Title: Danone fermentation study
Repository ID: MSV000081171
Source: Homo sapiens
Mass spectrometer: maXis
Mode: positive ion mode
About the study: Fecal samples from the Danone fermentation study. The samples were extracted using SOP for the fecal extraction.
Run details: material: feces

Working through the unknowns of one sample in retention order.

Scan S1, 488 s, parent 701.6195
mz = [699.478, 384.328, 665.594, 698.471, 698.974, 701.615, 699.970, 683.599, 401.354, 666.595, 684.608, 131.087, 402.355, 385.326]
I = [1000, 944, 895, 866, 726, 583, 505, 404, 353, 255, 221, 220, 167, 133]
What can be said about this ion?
Tentative composition C44H81N2O4+. A better scan would help confirm this.

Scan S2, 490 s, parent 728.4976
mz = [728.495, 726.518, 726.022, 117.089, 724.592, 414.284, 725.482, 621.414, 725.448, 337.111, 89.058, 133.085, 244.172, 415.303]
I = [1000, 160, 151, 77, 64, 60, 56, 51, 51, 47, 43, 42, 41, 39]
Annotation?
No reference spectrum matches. No confident formula. Small ions: 133.085 C6H13O3+. Often a marker: 133.085 (polyethylene glycol unit); isomers are possible.

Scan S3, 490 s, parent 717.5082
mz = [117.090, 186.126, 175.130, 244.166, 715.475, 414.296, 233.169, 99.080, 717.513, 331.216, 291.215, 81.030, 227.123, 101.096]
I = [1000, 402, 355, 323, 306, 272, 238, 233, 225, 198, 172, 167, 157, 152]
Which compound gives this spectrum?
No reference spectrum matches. No confident formula. Small ions: 101.096 C6H13O+.

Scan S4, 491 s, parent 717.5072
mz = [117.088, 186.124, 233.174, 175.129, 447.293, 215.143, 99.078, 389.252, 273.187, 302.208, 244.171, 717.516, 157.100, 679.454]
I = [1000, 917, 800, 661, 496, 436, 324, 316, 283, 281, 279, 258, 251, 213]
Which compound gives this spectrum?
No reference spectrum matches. No confident formula. Small ions: 157.100 C12H13+.

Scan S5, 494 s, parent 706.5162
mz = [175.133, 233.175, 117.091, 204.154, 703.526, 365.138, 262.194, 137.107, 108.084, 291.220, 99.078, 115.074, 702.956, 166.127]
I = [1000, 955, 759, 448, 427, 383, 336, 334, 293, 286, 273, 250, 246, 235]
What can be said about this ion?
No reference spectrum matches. No confident formula. Small ions: 137.107 C8H13N2+, 117.091 C6H13O2+.

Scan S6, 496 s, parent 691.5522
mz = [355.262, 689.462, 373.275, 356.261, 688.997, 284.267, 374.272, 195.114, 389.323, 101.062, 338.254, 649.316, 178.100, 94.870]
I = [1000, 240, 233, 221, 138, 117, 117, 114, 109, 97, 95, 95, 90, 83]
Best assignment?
Tentative composition C42H75O7+. A better scan would help confirm this.

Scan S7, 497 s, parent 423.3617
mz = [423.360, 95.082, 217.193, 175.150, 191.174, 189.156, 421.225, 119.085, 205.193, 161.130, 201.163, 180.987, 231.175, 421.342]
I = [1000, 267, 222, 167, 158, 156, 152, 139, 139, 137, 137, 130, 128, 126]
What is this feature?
Tentative composition C30H47O+.

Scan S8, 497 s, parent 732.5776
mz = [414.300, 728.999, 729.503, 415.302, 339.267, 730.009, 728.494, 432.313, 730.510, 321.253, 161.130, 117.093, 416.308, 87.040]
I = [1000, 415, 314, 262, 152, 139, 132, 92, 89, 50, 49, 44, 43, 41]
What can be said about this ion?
Ion C44H78NO7+, likely [M+H]+ of C44H77NO7; structure open.
